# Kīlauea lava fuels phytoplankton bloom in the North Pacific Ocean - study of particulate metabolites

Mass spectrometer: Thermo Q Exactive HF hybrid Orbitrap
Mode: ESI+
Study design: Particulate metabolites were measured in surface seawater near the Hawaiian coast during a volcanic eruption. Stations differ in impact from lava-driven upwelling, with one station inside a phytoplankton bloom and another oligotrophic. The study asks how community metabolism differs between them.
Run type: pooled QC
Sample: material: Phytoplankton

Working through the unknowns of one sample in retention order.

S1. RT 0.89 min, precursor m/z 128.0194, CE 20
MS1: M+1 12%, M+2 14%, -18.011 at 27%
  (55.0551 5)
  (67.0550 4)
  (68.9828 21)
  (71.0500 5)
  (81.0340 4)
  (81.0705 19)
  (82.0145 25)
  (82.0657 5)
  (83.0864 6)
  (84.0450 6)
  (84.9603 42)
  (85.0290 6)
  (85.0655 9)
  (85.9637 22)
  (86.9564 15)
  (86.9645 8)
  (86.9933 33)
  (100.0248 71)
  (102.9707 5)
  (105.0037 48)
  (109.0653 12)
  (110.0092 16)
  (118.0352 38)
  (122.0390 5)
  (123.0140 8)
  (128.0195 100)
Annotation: Likely magnesium adduct ion: MgC3H6NO3+.

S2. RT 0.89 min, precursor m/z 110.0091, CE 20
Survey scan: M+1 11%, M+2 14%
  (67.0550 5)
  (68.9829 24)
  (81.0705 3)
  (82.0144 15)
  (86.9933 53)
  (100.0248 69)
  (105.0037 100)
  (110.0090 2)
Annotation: Likely magnesium adduct ion: MgC3H4NO2+.

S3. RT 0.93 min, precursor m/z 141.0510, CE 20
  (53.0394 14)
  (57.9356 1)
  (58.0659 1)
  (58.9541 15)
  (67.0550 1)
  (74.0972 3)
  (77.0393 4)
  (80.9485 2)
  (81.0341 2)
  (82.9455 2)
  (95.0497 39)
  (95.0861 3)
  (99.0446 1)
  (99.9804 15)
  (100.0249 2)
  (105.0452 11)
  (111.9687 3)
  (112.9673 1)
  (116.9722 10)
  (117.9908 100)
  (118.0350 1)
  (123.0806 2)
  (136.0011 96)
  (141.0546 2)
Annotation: Unassigned. The spectrum may be mixed.

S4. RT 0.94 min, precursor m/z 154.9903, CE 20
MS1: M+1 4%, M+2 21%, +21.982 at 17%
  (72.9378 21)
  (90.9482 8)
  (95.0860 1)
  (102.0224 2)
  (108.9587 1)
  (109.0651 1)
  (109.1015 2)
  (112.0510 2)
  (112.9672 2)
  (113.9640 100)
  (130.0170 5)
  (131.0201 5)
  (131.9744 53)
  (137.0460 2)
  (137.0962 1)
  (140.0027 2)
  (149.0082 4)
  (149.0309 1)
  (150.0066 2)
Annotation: Likely inorganic or metal-containing ion.

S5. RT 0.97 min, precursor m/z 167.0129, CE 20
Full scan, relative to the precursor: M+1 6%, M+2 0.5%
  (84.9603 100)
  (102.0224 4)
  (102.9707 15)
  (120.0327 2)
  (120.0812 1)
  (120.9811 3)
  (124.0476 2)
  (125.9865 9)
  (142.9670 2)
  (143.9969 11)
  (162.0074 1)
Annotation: Likely inorganic or metal-containing ion.

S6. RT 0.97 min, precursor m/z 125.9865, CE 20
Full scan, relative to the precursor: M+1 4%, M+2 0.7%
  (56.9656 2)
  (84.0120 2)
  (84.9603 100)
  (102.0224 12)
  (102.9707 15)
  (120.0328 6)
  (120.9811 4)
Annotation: Likely calcium adduct ion: CaC3H4NO2+.

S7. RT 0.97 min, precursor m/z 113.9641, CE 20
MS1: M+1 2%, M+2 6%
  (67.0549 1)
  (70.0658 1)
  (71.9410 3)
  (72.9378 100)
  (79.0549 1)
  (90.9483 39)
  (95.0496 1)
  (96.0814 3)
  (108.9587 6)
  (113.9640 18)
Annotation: Likely iron adduct ion: FeC2H4NO+.

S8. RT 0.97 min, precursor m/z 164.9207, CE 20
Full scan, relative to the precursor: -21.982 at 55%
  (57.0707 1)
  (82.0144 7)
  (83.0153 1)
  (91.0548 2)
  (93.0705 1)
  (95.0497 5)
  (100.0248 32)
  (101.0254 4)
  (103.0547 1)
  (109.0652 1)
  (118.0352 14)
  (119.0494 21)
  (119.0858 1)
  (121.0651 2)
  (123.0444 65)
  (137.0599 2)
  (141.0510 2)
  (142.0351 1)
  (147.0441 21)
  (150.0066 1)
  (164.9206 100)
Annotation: Not annotated.

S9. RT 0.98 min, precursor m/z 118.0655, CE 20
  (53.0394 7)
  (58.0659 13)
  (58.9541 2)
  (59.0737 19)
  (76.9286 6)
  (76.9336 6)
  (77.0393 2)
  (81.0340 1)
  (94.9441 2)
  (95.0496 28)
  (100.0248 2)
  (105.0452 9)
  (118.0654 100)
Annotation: Ion formula probably C8H8N+. The spectrum may be mixed.

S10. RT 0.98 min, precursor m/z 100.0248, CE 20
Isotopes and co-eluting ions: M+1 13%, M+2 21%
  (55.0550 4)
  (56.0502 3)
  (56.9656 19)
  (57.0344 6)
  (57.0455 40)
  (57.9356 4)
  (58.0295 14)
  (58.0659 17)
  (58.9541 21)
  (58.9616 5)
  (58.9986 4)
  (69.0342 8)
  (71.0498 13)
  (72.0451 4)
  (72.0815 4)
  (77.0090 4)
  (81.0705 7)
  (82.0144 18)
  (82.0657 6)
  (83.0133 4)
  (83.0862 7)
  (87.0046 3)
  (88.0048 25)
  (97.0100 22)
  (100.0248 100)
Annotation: Precursor loses H2O to 82.0144.

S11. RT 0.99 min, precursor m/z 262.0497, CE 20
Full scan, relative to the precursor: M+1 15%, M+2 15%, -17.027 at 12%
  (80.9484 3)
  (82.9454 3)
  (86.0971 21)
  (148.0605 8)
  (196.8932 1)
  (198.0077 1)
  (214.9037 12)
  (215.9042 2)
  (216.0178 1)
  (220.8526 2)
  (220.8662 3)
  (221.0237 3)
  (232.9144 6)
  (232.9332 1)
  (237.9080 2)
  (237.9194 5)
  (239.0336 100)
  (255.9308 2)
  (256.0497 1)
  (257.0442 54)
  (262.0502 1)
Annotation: Unassigned.

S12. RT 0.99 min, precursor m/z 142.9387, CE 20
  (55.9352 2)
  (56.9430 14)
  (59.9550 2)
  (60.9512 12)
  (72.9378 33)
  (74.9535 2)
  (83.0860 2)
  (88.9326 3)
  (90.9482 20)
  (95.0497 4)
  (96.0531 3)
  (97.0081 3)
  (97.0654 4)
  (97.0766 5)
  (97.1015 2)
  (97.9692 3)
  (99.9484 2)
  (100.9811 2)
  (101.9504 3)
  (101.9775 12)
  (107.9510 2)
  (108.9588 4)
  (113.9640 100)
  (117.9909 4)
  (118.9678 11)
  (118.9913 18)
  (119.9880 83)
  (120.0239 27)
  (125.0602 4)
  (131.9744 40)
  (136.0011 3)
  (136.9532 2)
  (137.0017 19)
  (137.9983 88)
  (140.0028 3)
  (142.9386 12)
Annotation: Likely inorganic or metal-containing ion. The spectrum may be mixed.

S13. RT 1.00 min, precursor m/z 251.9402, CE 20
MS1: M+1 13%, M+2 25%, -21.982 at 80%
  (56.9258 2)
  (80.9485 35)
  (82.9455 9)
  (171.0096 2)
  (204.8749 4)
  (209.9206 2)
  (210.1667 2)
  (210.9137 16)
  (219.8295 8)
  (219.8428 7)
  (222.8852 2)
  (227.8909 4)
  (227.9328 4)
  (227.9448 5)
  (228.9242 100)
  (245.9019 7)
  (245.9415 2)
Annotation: Likely inorganic or metal-containing ion.

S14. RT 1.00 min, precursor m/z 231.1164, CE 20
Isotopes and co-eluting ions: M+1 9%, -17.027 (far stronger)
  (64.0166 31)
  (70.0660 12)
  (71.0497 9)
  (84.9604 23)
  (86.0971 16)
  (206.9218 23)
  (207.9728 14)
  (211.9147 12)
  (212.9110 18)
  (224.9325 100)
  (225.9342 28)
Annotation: Not annotated.

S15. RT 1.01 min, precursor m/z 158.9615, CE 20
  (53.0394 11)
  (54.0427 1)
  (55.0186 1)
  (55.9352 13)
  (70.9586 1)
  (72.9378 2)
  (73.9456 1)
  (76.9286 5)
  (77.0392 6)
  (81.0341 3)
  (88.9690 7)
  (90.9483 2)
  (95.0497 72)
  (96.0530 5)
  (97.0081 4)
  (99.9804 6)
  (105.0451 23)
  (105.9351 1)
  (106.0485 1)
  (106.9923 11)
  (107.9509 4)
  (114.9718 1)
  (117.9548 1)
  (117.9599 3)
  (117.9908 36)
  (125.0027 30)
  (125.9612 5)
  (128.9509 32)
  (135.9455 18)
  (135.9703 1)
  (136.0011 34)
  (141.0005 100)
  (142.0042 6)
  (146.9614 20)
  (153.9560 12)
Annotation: Precursor loses CH2O to 128.9509. The spectrum may be mixed.

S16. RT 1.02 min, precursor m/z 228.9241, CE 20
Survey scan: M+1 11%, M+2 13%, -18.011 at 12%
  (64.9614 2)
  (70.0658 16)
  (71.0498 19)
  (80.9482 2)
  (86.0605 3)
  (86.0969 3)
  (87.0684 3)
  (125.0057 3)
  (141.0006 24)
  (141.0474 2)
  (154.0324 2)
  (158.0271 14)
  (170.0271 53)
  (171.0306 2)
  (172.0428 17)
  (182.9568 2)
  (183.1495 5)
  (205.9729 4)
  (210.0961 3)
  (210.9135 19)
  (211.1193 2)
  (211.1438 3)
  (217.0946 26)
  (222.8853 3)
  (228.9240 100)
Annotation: Precursor loses H2O to 210.9135.
